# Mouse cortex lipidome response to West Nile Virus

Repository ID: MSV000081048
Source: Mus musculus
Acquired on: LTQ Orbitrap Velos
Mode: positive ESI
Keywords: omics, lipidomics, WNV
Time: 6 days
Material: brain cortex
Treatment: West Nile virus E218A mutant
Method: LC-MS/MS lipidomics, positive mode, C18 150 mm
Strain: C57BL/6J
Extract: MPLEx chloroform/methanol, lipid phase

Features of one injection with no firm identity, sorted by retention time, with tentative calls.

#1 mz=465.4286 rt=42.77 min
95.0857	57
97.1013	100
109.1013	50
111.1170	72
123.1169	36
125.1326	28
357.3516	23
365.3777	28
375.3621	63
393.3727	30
Best ion formula, uncertain: C30H57O3+.
Peaks:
- 95.0857 C7H11+
- 97.1013 C7H13+
- 109.1013 C8H13+
- 111.1170 C8H15+
- 123.1169 C9H15+
- 125.1326 C9H17+
- 365.3777 C25H49O+
- 375.3621 C26H47O+ loss of C4H10O2
- 393.3727 C26H49O2+ loss of C4H8O

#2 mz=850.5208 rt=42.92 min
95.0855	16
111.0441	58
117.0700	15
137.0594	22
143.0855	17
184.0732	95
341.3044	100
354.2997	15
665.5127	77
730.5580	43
Small ions: 143.0855 C11H11+, 117.0700 C9H9+, 111.0441 C6H7O2+, 95.0855 C7H11+.

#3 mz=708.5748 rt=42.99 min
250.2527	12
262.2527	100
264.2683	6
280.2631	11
Probably HexCer 36:2;O2, C42H79NO8, as [M+H-H2O]+.
Peaks:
- 250.2527 C17H32N+
- 262.2527 C18H32N+
- 264.2683 C18H34N+
- 280.2631 C18H34NO+

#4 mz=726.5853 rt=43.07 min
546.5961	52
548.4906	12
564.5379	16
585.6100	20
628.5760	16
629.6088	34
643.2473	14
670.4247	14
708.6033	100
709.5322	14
Best ion formula, uncertain: C42H80NO8+. Much of the strong signal is not assigned to this ion.

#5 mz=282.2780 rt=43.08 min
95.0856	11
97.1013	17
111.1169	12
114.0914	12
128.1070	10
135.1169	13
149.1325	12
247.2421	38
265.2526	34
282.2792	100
Tentatively the lipid FA 18:1 amide (C18H35NO, [M+H]+).
Peaks:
- 95.0856 C7H11+
- 97.1013 C7H13+
- 111.1169 C8H15+
- 114.0914 C6H12NO+
- 128.1070 C7H14NO+
- 135.1169 C10H15+
- 149.1325 C11H17+
- 247.2421 C18H31+ loss of H2O + NH3
- 265.2526 C18H33O+ loss of NH3
- 282.2792 C18H36NO+ (precursor)

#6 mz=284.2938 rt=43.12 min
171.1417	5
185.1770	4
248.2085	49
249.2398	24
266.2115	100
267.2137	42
Best ion formula, uncertain: C18H38NO+. A better scan would help confirm this. Much of the strong signal is not assigned to this ion.

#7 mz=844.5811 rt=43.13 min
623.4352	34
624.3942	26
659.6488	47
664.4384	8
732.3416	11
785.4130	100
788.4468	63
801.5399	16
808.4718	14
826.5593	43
Best ion formula, uncertain: C49H83NO8P+. A better scan would help confirm this.

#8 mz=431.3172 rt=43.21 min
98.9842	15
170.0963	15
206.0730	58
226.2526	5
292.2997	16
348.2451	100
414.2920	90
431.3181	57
Neutral losses: NH3 to 414.2920. Small ions: 170.0963 C12H12N+. Formula candidates: C27H44ClN2+ (89% of fragment height).

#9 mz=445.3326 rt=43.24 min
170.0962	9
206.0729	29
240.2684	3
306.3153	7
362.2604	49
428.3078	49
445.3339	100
Neutral losses: NH3 to 428.3078. Formula candidates: C28H46ClN2+ (97% of fragment height). The first would be C28H45ClN2 as [M+H]+. Assuming C28H46ClN2+: fragments: 428.3078 C28H43ClN+, 362.2604 C23H37ClN+, 306.3153 C21H40N+, 240.2684 C16H34N+, 206.0729 C12H13ClN+, 170.0962 C12H12N+.

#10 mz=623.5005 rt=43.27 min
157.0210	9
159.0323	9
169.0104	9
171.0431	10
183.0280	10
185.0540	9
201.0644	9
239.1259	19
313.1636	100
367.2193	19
Ion formula C41H67O4+; adduct and structure open. A better scan would help confirm this. Much of the strong signal is not assigned to this ion.

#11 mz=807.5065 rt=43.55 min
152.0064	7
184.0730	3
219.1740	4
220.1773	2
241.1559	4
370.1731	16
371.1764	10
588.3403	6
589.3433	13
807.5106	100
Best ion formula, uncertain: C48H69N3NaO6+. The selected precursor is its M+1 isotope peak.

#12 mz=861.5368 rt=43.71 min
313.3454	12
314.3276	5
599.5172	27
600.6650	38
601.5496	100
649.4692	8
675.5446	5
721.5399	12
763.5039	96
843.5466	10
Best ion formula, uncertain: C45H80O13P+. The selected precursor is its M+2 isotope peak.

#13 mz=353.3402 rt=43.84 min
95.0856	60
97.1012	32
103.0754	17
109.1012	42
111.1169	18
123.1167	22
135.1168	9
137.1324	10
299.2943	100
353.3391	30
Best ion formula, uncertain: C23H45O2+.
Peaks:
- 95.0856 C7H11+
- 97.1012 C7H13+
- 103.0754 C5H11O2+
- 109.1012 C8H13+
- 111.1169 C8H15+
- 123.1167 C9H15+
- 135.1168 C10H15+
- 137.1324 C10H17+
- 299.2943 C19H39O2+ loss of C4H6
- 353.3391 C23H45O2+ (precursor)

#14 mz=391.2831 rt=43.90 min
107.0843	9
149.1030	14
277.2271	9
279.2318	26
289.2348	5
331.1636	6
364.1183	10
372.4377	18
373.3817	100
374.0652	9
Best ion formula, uncertain: C24H39O4+. A better scan would help confirm this. Much of the strong signal is not assigned to this ion.

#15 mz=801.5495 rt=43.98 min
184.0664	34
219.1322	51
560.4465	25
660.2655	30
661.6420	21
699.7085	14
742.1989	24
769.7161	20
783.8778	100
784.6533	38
Best ion formula, uncertain: C48H73N4O6+. This ion alone may not settle the call. Much of the strong signal is not assigned to this ion.

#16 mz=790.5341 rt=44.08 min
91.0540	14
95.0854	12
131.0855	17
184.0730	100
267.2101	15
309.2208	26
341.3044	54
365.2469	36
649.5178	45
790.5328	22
Best ion formula, uncertain: C45H77NO8P+.
Peaks:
- 91.0540 C7H7+
- 95.0854 C7H11+
- 131.0855 C10H11+
- 184.0730 C5H15NO4P+
- 267.2101 C20H27+
- 309.2208 C22H29O+
- 341.3044 C21H41O3+
- 365.2469 C25H33O2+
- 649.5178 C43H69O4+
- 790.5328 C45H77NO8P+ (precursor)

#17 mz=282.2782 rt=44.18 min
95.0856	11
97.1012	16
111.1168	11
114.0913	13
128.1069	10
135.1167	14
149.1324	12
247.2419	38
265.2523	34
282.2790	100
Tentatively the lipid FA 18:1 amide (C18H35NO, [M+H]+).
Peaks:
- 95.0856 C7H11+
- 97.1012 C7H13+
- 111.1168 C8H15+
- 114.0913 C6H12NO+
- 128.1069 C7H14NO+
- 135.1167 C10H15+
- 149.1324 C11H17+
- 247.2419 C18H31+ loss of H2O + NH3
- 265.2523 C18H33O+ loss of NH3
- 282.2790 C18H36NO+ (precursor)

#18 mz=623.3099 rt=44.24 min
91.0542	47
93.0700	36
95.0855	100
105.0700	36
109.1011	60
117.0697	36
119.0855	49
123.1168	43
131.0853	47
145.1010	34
Small ions: 145.1010 C11H13+, 131.0853 C10H11+, 123.1168 C9H15+, 119.0855 C9H11+, 117.0697 C9H9+, 109.1011 C8H13+, 105.0700 C8H9+, 95.0855 C7H11+, 93.0700 C7H9+, 91.0542 C7H7+. Formula candidates: C25H51O17+ (95% of fragment height).

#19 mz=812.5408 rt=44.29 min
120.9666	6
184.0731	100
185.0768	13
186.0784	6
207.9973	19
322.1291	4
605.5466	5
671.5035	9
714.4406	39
Best ion formula, uncertain: C44H79NO10P+. A better scan would help confirm this.
Peaks:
- 184.0731 C5H15NO4P+
- 322.1291 C16H20NO6+

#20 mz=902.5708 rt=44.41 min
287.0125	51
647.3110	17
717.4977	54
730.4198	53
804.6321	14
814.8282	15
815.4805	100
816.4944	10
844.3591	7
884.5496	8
Best ion formula, uncertain: C47H85NO13P+. This ion alone may not settle the call. Much of the strong signal is not assigned to this ion.

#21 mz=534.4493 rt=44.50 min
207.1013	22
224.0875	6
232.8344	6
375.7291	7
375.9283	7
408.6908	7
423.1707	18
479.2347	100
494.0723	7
Best ion formula, uncertain: C33H60NO4+. A better scan would help confirm this. Much of the strong signal is not assigned to this ion.

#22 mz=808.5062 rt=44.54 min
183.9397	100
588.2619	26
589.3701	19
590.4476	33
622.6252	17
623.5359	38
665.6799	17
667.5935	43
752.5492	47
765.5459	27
Best ion formula, uncertain: C44H75NO10P+. A better scan would help confirm this.

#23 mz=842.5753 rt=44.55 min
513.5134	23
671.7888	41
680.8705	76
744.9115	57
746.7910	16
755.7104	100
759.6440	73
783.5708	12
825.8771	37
Best ion formula, uncertain: C50H76N5O6+. This ion alone may not settle the call. Much of the strong signal is not assigned to this ion.

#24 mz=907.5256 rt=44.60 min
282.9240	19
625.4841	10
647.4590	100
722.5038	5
C47H81NaO13P+; most likely C47H81O13P as [M+Na]+. No structure assigned. Likely class: Glycerophospholipids. A better scan would help confirm this.
Peaks:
- 625.4841 C40H65O5+

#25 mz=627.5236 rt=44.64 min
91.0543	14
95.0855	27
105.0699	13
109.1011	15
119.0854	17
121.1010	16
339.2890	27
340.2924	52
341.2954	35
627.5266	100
Small ions: 121.1010 C9H13+, 119.0854 C9H11+, 109.1011 C8H13+, 105.0699 C8H9+, 95.0855 C7H11+, 91.0543 C7H7+.

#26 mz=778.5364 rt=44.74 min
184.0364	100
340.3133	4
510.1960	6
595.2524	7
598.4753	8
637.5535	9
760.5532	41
Probably PC 36:6, C44H76NO8P, as [M+H]+.
Peaks:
- 184.0364 C4H11NO5P+
- 637.5535 C43H73O3+

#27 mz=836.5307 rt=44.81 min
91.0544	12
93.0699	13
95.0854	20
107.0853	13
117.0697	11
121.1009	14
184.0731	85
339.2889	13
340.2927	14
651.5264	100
Small ions: 121.1009 C9H13+, 117.0697 C9H9+, 107.0853 C8H11+, 95.0854 C7H11+, 93.0699 C7H9+, 91.0544 C7H7+.

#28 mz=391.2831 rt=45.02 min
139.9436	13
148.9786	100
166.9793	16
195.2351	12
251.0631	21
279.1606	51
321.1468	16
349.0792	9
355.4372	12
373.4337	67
Best ion formula, uncertain: C24H39O4+. A better scan would help confirm this. Much of the strong signal is not assigned to this ion.

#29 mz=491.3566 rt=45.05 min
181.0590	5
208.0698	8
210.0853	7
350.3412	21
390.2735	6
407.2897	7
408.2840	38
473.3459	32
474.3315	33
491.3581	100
Neutral losses: NH3 to 474.3315. Formula candidates: C25H48N4NaO4+ (93% of fragment height).

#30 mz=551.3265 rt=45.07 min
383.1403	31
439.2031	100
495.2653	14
Tentatively bis(2,4-ditert-butylphenyl) phenyl phosphate, CC(C)(C)c1ccc(OP(=O)(Oc2ccccc2)Oc2ccc(C(C)(C)C)cc2C(C)(C)C)c(C(C)(C)C)c1 (C34H47O4P, [M+H]+). Likely class: Organic phosphoric acids and derivatives.
Candidates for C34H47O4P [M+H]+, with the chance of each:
- bis(2,4-ditert-butylphenyl) phenyl phosphate, CC(C)(C)c1ccc(OP(=O)(Oc2ccccc2)Oc2ccc(C(C)(C)C)cc2C(C)(C)C)c(C(C)(C)C)c1 55%
- other 45%
Peaks:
- 383.1403 C22H24O4P+
- 439.2031 C26H32O4P+
- 495.2653 C30H40O4P+ loss of C4H8

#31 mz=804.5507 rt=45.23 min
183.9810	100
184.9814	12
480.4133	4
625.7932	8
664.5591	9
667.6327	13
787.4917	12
Best ion formula, uncertain: C46H79NO8P+. A better scan would help confirm this.

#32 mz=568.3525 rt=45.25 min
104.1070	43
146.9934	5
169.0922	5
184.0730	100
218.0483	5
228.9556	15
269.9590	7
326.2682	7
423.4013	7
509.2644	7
Best ion formula, uncertain: C34H51NO4P+. This ion alone may not settle the call.
Peaks:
- 184.0730 C5H15NO4P+

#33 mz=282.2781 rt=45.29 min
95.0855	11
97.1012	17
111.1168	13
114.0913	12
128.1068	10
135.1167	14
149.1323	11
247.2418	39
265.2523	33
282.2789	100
Tentatively the lipid FA 18:1 amide (C18H35NO, [M+H]+).
Peaks:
- 95.0855 C7H11+
- 97.1012 C7H13+
- 111.1168 C8H15+
- 114.0913 C6H12NO+
- 128.1068 C7H14NO+
- 135.1167 C10H15+
- 149.1323 C11H17+
- 247.2418 C18H31+ loss of H2O + NH3
- 265.2523 C18H33O+ loss of NH3
- 282.2789 C18H36NO+ (precursor)

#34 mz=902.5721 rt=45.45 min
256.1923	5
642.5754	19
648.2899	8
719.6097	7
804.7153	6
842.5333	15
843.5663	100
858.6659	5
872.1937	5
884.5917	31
Best ion formula, uncertain: C47H85NO13P+. A better scan would help confirm this.
